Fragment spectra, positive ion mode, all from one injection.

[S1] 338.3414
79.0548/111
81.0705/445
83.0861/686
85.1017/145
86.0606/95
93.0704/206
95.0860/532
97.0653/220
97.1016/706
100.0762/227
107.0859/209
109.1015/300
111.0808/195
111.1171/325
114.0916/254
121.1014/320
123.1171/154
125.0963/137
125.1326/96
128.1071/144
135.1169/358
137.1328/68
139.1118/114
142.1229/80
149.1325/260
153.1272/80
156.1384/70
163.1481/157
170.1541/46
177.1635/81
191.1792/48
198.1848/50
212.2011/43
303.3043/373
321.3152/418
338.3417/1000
C22H44NO+; most likely C22H43NO as [M+H]+. No structure assigned. Class: Fatty Acyls. Confidence 0.98. Eluted at 746 s.
Fragment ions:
- 79.0548 = C6H7+
- 81.0705 = C6H9+
- 83.0861 = C6H11+
- 85.1017 = C6H13+
- 86.0606 = C4H8NO+
- 93.0704 = C7H9+
- 95.0860 = C7H11+
- 97.0653 = C6H9O+
- 97.1016 = C7H13+
- 100.0762 = C5H10NO+
- 107.0859 = C8H11+
- 109.1015 = C8H13+
- 111.0808 = C7H11O+
- 111.1171 = C8H15+
- 114.0916 = C6H12NO+
- 123.1171 = C9H15+
- 125.0963 = C8H13O+
- 125.1326 = C9H17+
- 128.1071 = C7H14NO+
- 135.1169 = C10H15+
- 137.1328 = C10H17+
- 139.1118 = C9H15O+
- 142.1229 = C8H16NO+
- 149.1325 = C11H17+
- 153.1272 = C10H17O+
- 156.1384 = C9H18NO+
- 163.1481 = C12H19+
- 170.1541 = C10H20NO+
- 177.1635 = C13H21+
- 198.1848 = C12H24NO+
- 212.2011 = C13H26NO+
- 321.3152 = C22H41O+ loss of NH3
- 338.3417 = C22H44NO+ (precursor)

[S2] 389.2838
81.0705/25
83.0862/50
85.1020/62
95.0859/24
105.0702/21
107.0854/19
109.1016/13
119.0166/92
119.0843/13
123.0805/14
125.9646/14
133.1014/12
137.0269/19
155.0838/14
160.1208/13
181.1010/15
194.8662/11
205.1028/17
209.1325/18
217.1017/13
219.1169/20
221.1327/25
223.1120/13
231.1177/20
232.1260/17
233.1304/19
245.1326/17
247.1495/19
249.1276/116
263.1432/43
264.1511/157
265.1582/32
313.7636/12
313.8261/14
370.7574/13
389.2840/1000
C28H37O+; most likely C28H36O as [M+H]+. No structure assigned. Confidence 0.84. Eluted at 742 s.
Fragment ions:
- 81.0705 = C6H9+
- 83.0862 = C6H11+
- 85.1020 = C6H13+
- 95.0859 = C7H11+
- 105.0702 = C8H9+
- 107.0854 = C8H11+
- 109.1016 = C8H13+
- 123.0805 = C8H11O+
- 181.1010 = C14H13+
- 209.1325 = C16H17+
- 217.1017 = C17H13+
- 219.1169 = C17H15+
- 221.1327 = C17H17+
- 223.1120 = C16H15O+
- 231.1177 = C18H15+
- 232.1260 = C18H16+•
- 245.1326 = C19H17+
- 247.1495 = C19H19+
- 249.1276 = C18H17O+
- 263.1432 = C19H19O+
- 264.1511 = C19H20O+•
- 389.2840 = C28H37O+ (precursor)
Possible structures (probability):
- CC(C)C(C)C=CC(C)C1CC=C2C3=C(C=CC21C)C1(C)CCC(=O)C=C1C=C3 as [M+H]+ (in silico): 14%
- Colletosterol A, CC(C)C(C)C=CC(C)C1CC(=O)C2=C3C=CC4=CC(O)CCC4(C)C3(O)CCC21C as [M+H-2H2O]+: 3%
- something else: 83%

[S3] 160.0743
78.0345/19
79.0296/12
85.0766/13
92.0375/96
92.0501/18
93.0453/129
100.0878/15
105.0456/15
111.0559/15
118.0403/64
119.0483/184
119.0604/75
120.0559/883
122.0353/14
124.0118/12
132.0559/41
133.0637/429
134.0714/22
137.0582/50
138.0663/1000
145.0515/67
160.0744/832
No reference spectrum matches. No formula scored well. Losses from the precursor: HCN to 133.0637. Fragments with one fitting formula: 145.0515 C7H5N4+, 120.0559 C6H6N3+, 119.0604 C7H7N2+, 118.0403 C6H4N3+, 93.0453 C5H5N2+. Eluted at 758 s.

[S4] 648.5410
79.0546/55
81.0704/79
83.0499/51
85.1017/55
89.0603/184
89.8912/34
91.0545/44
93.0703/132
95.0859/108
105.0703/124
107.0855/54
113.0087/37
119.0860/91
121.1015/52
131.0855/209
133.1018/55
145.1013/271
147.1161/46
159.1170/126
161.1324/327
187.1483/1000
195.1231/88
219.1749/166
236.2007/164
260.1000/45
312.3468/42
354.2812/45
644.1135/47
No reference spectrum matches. Tentative formulas, best first: C36H74NO8+ (92% of fragment height). If C36H74NO8+: main product ions: 354.2812 C24H36NO+, 236.2007 C15H26NO+, 219.1749 C15H23O+, 195.1231 C8H19O5+, 187.1483 C14H19+, 161.1324 C12H17+, 159.1170 C12H15+, 131.0855 C10H11+, 119.0860 C9H11+, 107.0855 C8H11+, 105.0703 C8H9+, 95.0859 C7H11+, 93.0703 C7H9+, 91.0545 C7H7+, 85.1017 C6H13+, 83.0499 C5H7O+, 81.0704 C6H9+, 79.0546 C6H7+. Eluted at 759 s.

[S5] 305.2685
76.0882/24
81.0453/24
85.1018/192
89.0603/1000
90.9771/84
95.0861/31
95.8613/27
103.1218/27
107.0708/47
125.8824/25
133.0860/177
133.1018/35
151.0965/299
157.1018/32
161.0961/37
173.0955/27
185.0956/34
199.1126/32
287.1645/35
[M+H]+ of C17H36O4; a weak lead is 2-[2-(2-undecoxyethoxy)ethoxy]ethanol, CCCCCCCCCCCOCCOCCOCCO or something close to it. Class: Organooxygen compounds. Confidence 0.52. Eluted at 764 s.
Fragment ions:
- 85.1018 = C6H13+
- 107.0708 = C4H11O3+
- 151.0965 = C6H15O4+
Possible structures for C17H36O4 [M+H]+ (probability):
- 2-[2-(2-undecoxyethoxy)ethoxy]ethanol, CCCCCCCCCCCOCCOCCOCCO: 37%
- 2-[2-[2-(8-methyldecoxy)ethoxy]ethoxy]ethanol, CCC(C)CCCCCCCOCCOCCOCCO: 4%
- 2-[2-[2-(2-methyldecoxy)ethoxy]ethoxy]ethanol, CCCCCCCCC(C)COCCOCCOCCO: 3%
- something else: 56%

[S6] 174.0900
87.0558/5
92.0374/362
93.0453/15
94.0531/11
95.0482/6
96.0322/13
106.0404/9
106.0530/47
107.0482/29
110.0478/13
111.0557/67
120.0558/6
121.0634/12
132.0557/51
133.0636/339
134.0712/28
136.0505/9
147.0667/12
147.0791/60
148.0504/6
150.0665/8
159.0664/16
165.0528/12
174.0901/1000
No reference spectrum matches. No formula scored well. Losses from the precursor: HCN to 147.0791. Fragments with one fitting formula: 134.0712 C7H8N3+, 132.0557 C7H6N3+. Eluted at 763 s.

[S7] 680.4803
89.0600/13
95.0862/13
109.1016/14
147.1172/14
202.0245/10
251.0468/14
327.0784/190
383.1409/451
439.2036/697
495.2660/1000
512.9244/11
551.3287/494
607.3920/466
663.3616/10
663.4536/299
Likely Tris(2,4-di-tert-butylphenyl)phosphate, CC(C)(C)c1ccc(OP(=O)(Oc2ccc(C(C)(C)C)cc2C(C)(C)C)Oc2ccc(C(C)(C)C)cc2C(C)(C)C)c(C(C)(C)C)c1 (C42H63O4P, [M+NH4]+). Confidence 0.84. Eluted at 742 s.
Fragment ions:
- 327.0784 = C18H16O4P+
- 383.1409 = C22H24O4P+
- 439.2036 = C26H32O4P+
- 495.2660 = C30H40O4P+
- 551.3287 = C34H48O4P+
- 607.3920 = C38H56O4P+ loss of C4H11N
- 663.4536 = C42H64O4P+ loss of NH3
Possible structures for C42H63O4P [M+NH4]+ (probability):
- Tris(2,4-di-tert-butylphenyl)phosphate, CC(C)(C)c1ccc(OP(=O)(Oc2ccc(C(C)(C)C)cc2C(C)(C)C)Oc2ccc(C(C)(C)C)cc2C(C)(C)C)c(C(C)(C)C)c1: 84%
- something else: 16%

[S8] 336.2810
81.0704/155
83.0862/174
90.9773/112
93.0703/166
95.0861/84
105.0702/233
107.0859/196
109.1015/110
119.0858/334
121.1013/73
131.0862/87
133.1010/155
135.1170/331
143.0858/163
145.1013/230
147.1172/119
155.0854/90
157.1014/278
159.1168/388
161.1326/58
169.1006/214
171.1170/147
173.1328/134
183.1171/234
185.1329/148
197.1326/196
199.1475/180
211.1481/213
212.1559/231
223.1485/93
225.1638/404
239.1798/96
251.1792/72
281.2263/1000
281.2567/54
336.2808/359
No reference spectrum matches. No formula scored well. Fragments with one fitting formula: 135.1170 C10H15+, 131.0862 C10H11+, 119.0858 C9H11+, 109.1015 C8H13+, 107.0859 C8H11+, 105.0702 C8H9+, 95.0861 C7H11+, 93.0703 C7H9+, 83.0862 C6H11+, 81.0704 C6H9+. Eluted at 751 s.

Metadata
Source given for the study: environmental samples
Instrument: Q Exactive
Preparation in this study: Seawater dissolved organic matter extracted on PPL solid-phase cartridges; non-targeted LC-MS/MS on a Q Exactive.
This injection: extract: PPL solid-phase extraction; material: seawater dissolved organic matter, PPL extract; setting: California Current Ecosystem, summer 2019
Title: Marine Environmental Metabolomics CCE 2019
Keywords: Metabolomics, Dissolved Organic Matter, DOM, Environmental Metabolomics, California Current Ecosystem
